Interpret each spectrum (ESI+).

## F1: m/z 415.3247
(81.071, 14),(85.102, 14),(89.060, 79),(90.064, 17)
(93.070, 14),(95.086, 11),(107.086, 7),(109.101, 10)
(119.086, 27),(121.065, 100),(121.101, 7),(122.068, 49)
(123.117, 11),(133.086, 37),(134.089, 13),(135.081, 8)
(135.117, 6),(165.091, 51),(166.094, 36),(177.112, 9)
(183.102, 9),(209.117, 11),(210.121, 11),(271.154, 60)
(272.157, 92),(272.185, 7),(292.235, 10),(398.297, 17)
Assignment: Tentative composition C23H44NO5+. What was isolated is the M+1 isotope of that ion. tR 10.8 min.

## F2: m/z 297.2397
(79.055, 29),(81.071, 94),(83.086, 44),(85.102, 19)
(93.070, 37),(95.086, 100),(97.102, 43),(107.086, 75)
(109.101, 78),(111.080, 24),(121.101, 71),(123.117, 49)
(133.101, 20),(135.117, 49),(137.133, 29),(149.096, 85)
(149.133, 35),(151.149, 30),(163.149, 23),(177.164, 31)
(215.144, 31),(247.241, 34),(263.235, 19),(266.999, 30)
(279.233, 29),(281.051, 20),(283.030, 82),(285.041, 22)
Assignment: Low-mass fragments fit 97.102 C7H13+, 95.086 C7H11+, 93.070 C7H9+, 83.086 C6H11+, 79.055 C6H7+. tR 10.9 min.

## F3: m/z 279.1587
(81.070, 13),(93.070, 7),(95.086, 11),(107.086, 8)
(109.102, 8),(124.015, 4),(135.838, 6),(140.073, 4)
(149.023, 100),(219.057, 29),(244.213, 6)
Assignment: Tentatively Dibutyl phthalate, CCCCOC(=O)c1ccccc1C(=O)OCCCC or a related isomer (C16H22O4, [M+H]+). tR 11.0 min.
Peak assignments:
m/z 149.023 C8H5O3+
m/z 109.102 C8H13+
m/z 107.086 C8H11+
m/z 95.086 C7H11+
m/z 93.070 C7H9+
m/z 81.070 C6H9+
Possible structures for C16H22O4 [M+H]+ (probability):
Dibutyl phthalate, CCCCOC(=O)c1ccccc1C(=O)OCCCC (61%)
Diisobutyl phthalate, CC(C)COC(=O)c1ccccc1C(=O)OCC(C)C (8%)
none of these (31%)

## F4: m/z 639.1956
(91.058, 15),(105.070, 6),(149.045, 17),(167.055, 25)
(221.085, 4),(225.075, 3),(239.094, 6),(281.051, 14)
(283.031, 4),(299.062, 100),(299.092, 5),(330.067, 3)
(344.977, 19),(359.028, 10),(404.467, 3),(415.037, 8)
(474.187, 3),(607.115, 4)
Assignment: Low-mass fragments fit 149.045 C5H9O5+, 105.070 C8H9+. tR 11.4 min.

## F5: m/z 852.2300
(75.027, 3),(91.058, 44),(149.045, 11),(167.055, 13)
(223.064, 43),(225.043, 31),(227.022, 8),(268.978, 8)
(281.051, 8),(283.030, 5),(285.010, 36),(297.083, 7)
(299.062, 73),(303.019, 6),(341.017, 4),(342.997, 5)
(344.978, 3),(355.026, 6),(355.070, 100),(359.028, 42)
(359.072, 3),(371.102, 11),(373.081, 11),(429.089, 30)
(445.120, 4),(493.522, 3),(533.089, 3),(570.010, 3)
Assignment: Reads as siloxane background ion. tR 12.0 min.

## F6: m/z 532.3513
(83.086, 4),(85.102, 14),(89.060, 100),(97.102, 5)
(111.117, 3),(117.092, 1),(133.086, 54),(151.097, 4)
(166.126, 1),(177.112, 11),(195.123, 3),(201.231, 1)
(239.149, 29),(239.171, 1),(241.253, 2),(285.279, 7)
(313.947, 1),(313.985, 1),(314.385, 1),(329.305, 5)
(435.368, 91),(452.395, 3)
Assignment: Tentatively CCCCCCCCCCCCCCOCCOCCOCCOCCOCCOS(=O)(=O)O or a related isomer (C24H50O9S, [M+NH4]+). tR 12.1 min.
Peak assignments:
m/z 435.368 C24H51O6+ loss of H3NO3S
m/z 329.305 C20H41O3+
m/z 285.279 C18H37O2+
m/z 239.149 C10H23O6+
m/z 177.112 C8H17O4+
m/z 133.086 C6H13O3+
m/z 97.102 C7H13+
m/z 89.060 C4H9O2+
m/z 85.102 C6H13+
Possible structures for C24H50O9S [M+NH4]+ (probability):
CCCCCCCCCCCCCCOCCOCCOCCOCCOCCOS(=O)(=O)O (58%)
none of these (42%)

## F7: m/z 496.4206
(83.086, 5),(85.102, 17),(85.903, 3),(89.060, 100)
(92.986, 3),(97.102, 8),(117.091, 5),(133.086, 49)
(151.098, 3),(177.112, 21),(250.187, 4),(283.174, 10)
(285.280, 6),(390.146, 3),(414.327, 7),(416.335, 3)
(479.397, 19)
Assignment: Tentatively 3,6,9,12,15,18-Hexaoxadotriacontan-1-ol, CCCCCCCCCCCCCCOCCOCCOCCOCCOCCOCCO or a related isomer (C26H54O7, [M+NH4]+). Class: Organooxygen compounds. tR 12.1 min.
Peak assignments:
m/z 117.091 C6H13O2+
m/z 97.102 C7H13+
m/z 85.102 C6H13+
m/z 83.086 C6H11+
Possible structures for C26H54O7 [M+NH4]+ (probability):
3,6,9,12,15,18-Hexaoxadotriacontan-1-ol, CCCCCCCCCCCCCCOCCOCCOCCOCCOCCOCCO (58%)
none of these (42%)

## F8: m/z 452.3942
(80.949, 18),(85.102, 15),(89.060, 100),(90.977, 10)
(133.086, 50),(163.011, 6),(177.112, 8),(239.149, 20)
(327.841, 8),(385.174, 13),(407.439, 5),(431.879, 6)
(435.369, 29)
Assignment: Tentatively CCCCCCCCCCCCCCOCCOCCOCCOCCOCCO or a related isomer (C24H50O6, [M+NH4]+). tR 12.2 min.
Peak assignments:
m/z 435.369 C24H51O6+ loss of NH3
m/z 239.149 C10H23O6+
m/z 85.102 C6H13+
Possible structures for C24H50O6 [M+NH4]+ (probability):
CCCCCCCCCCCCCCOCCOCCOCCOCCOCCO (61%)
none of these (39%)

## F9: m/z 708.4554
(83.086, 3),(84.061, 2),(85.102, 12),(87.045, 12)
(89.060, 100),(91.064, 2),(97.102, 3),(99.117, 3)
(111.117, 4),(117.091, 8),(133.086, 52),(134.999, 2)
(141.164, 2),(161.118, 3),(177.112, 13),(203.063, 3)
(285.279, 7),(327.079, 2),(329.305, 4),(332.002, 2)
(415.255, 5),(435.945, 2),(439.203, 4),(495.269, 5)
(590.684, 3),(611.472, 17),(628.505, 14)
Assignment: Ion C32H70NO13S+, likely [M+NH4]+ of C32H66O13S; structure open. tR 12.2 min.
Peak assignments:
m/z 611.472 C32H67O10+ loss of H3NO3S
m/z 415.255 C18H39O10+
m/z 329.305 C20H41O3+
m/z 285.279 C18H37O2+
m/z 177.112 C8H17O4+
m/z 133.086 C6H13O3+
m/z 117.091 C6H13O2+
m/z 111.117 C8H15+
m/z 89.060 C4H9O2+
m/z 87.045 C4H7O2+
m/z 85.102 C6H13+
Possible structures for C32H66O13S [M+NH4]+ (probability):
CCCCCCCCCCCCCCOCCOCCOCCOCCOCCOCCOCCOCCOCCOS(=O)(=O)O (50%)
none of these (50%)

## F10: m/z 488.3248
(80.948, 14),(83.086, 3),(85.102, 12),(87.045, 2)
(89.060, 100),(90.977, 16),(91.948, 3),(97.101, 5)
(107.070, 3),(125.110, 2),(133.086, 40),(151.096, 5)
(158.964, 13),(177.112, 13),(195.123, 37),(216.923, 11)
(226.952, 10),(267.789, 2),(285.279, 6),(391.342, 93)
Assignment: Tentatively CCCCCCCCCCCCCCOCCOCCOCCOCCOS(=O)(=O)O or a related isomer (C22H46O8S, [M+NH4]+). A better scan would help confirm this. tR 12.2 min.
Peak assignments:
m/z 391.342 C22H47O5+ loss of H3NO3S
m/z 285.279 C18H37O2+
m/z 195.123 C8H19O5+
m/z 177.112 C8H17O4+
m/z 151.096 C6H15O4+
m/z 133.086 C6H13O3+
m/z 97.101 C7H13+
m/z 89.060 C4H9O2+
m/z 85.102 C6H13+
Possible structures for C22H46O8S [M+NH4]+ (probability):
CCCCCCCCCCCCCCOCCOCCOCCOCCOS(=O)(=O)O (69%)
none of these (31%)

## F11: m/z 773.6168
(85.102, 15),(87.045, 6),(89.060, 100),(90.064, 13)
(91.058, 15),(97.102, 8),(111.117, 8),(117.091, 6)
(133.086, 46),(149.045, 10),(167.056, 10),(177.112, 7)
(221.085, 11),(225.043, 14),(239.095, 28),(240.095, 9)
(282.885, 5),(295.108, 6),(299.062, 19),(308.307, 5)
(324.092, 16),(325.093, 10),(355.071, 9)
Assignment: Tentative composition C40H86NO12+. What was isolated is the M+1 isotope of that ion. tR 12.4 min.

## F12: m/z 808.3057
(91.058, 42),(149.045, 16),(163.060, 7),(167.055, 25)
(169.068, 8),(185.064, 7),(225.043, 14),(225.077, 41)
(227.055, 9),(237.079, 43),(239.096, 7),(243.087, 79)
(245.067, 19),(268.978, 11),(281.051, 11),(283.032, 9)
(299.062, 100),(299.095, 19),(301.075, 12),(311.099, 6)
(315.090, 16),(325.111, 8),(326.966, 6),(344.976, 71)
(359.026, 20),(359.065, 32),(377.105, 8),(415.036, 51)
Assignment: Low-mass fragments fit 163.060 C6H11O5+, 149.045 C5H9O5+. tR 12.6 min.

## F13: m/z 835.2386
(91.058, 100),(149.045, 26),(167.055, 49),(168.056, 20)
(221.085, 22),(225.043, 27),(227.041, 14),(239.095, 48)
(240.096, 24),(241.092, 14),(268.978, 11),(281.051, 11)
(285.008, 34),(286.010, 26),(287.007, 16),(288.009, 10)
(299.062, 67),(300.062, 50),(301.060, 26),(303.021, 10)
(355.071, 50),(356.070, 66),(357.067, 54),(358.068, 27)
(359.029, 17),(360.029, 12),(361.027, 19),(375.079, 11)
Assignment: Low-mass fragments fit 168.056 C10H6N3+, 149.045 C5H9O5+. tR 12.7 min.

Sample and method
Source given for the study: environmental samples
Mass spectrometer: Q Exactive
Preparation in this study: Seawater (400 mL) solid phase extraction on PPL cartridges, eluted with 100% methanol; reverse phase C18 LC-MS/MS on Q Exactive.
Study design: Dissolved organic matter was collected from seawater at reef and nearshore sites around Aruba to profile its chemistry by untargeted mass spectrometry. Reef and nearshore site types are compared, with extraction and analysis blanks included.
This injection: method: C18 reverse phase, Q Exactive; material: seawater dissolved organic matter; depth (m): 10; setting: reef; extract: solid phase extraction (PPL), methanol elution
Data set: DOM samples from Aruba 2019
Tags: dissolved organic matter
